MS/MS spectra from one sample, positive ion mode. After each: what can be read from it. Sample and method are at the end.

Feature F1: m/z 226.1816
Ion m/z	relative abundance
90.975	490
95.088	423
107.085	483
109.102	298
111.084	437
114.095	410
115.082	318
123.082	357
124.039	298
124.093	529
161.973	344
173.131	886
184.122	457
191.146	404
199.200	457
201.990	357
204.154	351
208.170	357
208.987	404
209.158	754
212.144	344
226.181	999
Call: Composition C13H24NO2+; not identified further. Some main peaks are unassigned, so the spectrum may be mixed. RT 472 s.

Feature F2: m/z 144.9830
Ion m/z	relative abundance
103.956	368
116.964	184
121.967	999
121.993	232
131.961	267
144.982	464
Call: Best ion formula, uncertain: C5H2N2NaS+. Some main peaks are unassigned, so the spectrum may be mixed. RT 474 s.

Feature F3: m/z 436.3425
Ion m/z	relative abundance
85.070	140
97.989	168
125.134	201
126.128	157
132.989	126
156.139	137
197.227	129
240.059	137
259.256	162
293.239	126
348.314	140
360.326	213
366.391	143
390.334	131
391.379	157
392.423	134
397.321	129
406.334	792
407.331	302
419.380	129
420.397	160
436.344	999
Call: Best ion formula, uncertain: C26H46NO4+. RT 461 s.

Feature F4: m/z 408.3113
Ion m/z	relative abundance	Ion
81.018	286	CH5O4+
97.101	95	C7H13+
108.040	102
121.099	98
122.058	95
150.087	127
156.138	447	C9H18NO+
158.015	115
165.112	95	C7H17O4+
192.144	99
206.154	219	C13H20NO+
220.170	260	C14H22NO+ (C10H20O3 lost)
221.177	999	C11H25O4+ (C13H17N lost)
222.183	115
236.161	142
249.147	101
250.182	947	C15H24NO2+ (C9H18O2 lost)
266.174	579	C15H24NO3+ (C9H18O lost)
360.334	96
386.282	96
406.296	223
406.329	268
Call: Best ion formula, uncertain: C24H42NO4+. RT 467 s.

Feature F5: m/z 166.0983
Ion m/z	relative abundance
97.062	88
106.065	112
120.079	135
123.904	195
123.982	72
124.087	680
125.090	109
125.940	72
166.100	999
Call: Mass differences fit C2H2O to 124.087. Candidate ion formulas, none certain: C8H12N3O+ 0.10. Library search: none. RT 482 s.

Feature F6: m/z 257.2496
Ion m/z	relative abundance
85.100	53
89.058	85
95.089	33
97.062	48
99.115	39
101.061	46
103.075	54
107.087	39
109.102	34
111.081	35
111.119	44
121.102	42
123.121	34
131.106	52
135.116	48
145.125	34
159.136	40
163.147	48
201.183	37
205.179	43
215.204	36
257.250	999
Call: Best ion formula, uncertain: C16H33O2+. RT 466 s.

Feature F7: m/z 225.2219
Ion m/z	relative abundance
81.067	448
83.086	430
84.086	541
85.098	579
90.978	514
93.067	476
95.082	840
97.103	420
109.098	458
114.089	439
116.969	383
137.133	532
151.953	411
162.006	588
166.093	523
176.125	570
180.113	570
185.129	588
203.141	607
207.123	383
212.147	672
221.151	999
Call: Best ion formula, uncertain: C15H29O+. Some main peaks are unassigned, so the spectrum may be mixed. RT 450 s.

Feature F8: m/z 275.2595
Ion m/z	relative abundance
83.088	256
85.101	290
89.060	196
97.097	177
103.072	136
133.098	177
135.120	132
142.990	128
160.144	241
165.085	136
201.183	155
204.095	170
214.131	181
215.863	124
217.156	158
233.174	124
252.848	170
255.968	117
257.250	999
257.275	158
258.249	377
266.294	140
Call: Best ion formula, uncertain: C16H35O3+. Some main peaks are unassigned, so the spectrum may be mixed. RT 472 s.

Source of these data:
Mass spectrometer: maXis
Method: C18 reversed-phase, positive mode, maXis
Run type: blank
Title: Skin of the Hadza - C18-LC-MS/MS Positive Polarity
Repository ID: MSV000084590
